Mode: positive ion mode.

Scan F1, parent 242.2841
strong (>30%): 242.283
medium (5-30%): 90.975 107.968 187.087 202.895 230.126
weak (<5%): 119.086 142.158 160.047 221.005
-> Ion formula probably C16H36N+. Elutes at 14.2 min.

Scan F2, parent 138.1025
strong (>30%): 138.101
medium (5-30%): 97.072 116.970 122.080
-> Likely formula C7H11N3 ([M+H]+, ion C7H12N3+). Elutes at 14.2 min.

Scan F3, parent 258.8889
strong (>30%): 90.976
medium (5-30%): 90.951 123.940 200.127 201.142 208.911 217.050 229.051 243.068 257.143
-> Probably not a sample metabolite as such: salt cluster ion, CH5O4Cl2Na3K+. This scan alone may not settle the call. Elutes at 14.2 min.

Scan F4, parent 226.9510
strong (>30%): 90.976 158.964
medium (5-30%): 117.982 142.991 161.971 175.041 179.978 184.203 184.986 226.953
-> Reads as inorganic or metal-containing ion. Elutes at 14.2 min.

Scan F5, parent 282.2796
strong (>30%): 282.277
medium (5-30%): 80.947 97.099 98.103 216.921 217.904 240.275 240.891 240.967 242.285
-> Composition C18H36NO+; not identified further. This scan alone may not settle the call. Elutes at 14.2 min.

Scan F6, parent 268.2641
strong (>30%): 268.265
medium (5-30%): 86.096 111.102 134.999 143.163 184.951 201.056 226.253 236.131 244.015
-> Ion formula probably C17H34NO+. This scan alone may not settle the call. Elutes at 14.3 min.

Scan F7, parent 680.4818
strong (>30%): 495.267 [C30H40O4P+] 663.454 [C42H64O4P+ (NH3 lost)] 664.457
medium (5-30%): 327.085 383.143 [C22H24O4P+] 439.201 [C26H32O4P+] 551.327 [C34H48O4P+] 552.330 607.387 [C38H56O4P+ (C4H11N lost)] 608.395
-> [M+NH4]+ of C42H63O4P, probably Tris(2,4-di-tert-butylphenyl)phosphate, CC(C)(C)c1ccc(OP(=O)(Oc2ccc(C(C)(C)C)cc2C(C)(C)C)Oc2ccc(C(C)(C)C)cc2C(C)(C)C)c(C(C)(C)C)c1. Likely class: Organic phosphoric acids and derivatives. Elutes at 14.3 min.
Ranked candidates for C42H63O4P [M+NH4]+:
Tris(2,4-di-tert-butylphenyl)phosphate, CC(C)(C)c1ccc(OP(=O)(Oc2ccc(C(C)(C)C)cc2C(C)(C)C)Oc2ccc(C(C)(C)C)cc2C(C)(C)C)c(C(C)(C)C)c1 (0.77)
something else (0.23)

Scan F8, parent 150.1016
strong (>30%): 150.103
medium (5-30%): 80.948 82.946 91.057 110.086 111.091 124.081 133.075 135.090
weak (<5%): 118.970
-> Ion formula probably C8H12N3+. This scan alone may not settle the call. Elutes at 14.3 min.

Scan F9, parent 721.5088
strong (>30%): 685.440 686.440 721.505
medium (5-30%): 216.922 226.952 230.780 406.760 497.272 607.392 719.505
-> Ion formula probably C44H70N2O4P+. Another ion of the same compound would help confirm this. Some main peaks are unassigned, so the spectrum may be mixed. Elutes at 14.4 min.

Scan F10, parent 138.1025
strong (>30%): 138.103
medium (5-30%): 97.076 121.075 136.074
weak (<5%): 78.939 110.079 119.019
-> Composition C7H12N3+; not identified further. Elutes at 14.4 min.

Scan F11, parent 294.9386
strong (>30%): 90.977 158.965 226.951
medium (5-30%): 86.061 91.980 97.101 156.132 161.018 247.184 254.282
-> Probably not a sample metabolite as such: salt cluster ion, C4O4F6Na3+. Elutes at 14.4 min.

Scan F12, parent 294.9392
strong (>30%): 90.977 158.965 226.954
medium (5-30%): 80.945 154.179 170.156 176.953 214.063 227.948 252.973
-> Probably not a sample metabolite as such: salt cluster ion, C4O4F6Na3+. Elutes at 14.4 min.

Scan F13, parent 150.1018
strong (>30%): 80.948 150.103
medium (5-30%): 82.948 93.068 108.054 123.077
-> Ion formula probably C8H12N3+. This scan alone may not settle the call. Elutes at 14.4 min.

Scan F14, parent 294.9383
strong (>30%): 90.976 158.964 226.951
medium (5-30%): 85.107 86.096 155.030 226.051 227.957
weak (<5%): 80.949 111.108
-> Probably not a sample metabolite as such: salt cluster ion, C4O4F6Na3+. Elutes at 14.4 min.

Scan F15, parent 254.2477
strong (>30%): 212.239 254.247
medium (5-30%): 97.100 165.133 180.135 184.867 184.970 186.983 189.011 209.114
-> Ion formula probably C16H32NO+. Elutes at 14.4 min.

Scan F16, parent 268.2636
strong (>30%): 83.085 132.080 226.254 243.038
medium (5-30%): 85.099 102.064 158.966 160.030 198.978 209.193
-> Neutral losses: C2H2O to 226.254. Small ions: 83.085 C6H11+. Elutes at 14.4 min.

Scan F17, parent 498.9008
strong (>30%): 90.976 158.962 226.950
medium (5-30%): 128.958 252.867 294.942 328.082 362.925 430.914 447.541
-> Reads as inorganic or metal-containing ion. Elutes at 14.4 min.

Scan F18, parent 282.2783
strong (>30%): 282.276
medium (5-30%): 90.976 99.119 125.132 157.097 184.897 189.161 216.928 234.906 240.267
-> Neutral losses: C2H2O to 240.267. Small ions: 125.132 C9H17+. Elutes at 14.4 min.

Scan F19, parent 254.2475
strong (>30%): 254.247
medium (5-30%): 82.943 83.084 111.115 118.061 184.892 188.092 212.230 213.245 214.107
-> Ion formula probably C16H32NO+. This scan alone may not settle the call. Elutes at 14.4 min.

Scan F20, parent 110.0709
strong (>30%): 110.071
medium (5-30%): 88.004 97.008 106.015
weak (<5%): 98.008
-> Composition C5H8N3+; not identified further. This scan alone may not settle the call. Elutes at 14.5 min.

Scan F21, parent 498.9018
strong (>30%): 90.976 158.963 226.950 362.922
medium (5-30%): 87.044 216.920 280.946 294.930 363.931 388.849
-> Reads as inorganic or metal-containing ion. Elutes at 14.5 min.

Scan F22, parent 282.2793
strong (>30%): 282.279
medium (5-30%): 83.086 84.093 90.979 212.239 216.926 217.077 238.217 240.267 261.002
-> Ion formula probably C18H36NO+. Elutes at 14.5 min.

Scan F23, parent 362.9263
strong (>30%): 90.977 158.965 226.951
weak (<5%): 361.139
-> Reads as inorganic or metal-containing ion. Elutes at 14.5 min.

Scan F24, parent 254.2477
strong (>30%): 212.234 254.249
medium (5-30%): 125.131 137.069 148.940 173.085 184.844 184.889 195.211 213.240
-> Ion formula probably C16H32NO+. This scan alone may not settle the call. Elutes at 14.5 min.

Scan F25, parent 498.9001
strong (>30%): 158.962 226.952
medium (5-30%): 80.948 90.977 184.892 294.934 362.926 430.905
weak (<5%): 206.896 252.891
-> Reads as inorganic or metal-containing ion. Elutes at 14.5 min.

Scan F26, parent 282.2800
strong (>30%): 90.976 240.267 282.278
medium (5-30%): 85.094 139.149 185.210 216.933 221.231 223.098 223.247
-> Ion formula probably C18H36NO+. Elutes at 14.5 min.

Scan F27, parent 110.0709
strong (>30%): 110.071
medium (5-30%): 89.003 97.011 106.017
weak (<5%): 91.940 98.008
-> Ion formula probably C5H8N3+. Elutes at 14.5 min.

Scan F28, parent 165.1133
strong (>30%): 125.082 [C5H9N4+ (C3H4 lost)] 165.112 [C8H13N4+ precursor]
medium (5-30%): 83.060 [C4H7N2+ (C4H6N2 lost)] 121.972 123.094 124.088 142.033 148.088 [C8H10N3+ (NH3 lost)] 149.065 149.083 [C7H9N4+ (CH4 lost)]
-> Ion formula probably C8H13N4+. Elutes at 14.5 min.

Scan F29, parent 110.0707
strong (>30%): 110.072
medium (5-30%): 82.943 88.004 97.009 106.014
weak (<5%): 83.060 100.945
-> Composition C5H8N3+; not identified further. This scan alone may not settle the call. Elutes at 14.5 min.

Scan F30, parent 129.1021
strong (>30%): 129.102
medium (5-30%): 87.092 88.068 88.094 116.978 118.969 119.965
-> Composition C6H13N2O+; not identified further. This scan alone may not settle the call. Elutes at 14.5 min.

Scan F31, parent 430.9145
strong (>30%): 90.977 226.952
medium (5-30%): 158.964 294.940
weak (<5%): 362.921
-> Reads as inorganic or metal-containing ion. Elutes at 14.5 min.

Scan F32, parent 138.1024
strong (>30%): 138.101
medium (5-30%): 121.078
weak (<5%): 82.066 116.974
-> Likely formula C7H11N3 ([M+H]+, ion C7H12N3+). Elutes at 14.6 min.

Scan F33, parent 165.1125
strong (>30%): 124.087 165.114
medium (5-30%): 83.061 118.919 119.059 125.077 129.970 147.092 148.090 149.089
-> Composition C8H13N4+; not identified further. This scan alone may not settle the call. Elutes at 14.6 min.

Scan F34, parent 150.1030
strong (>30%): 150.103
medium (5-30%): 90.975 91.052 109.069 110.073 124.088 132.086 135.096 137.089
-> Ion formula probably C8H12N3+. This scan alone may not settle the call. Elutes at 14.6 min.

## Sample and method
Sample origin: Citrus sinensis
Instrument: maXis 4G
Preparation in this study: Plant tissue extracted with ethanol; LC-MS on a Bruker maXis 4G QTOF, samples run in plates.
This injection: strain: Parson Brown; health: Survivor; hlb disease rating: 1.5; genotype: rootstock: Sour Orange; material: Roots
Study: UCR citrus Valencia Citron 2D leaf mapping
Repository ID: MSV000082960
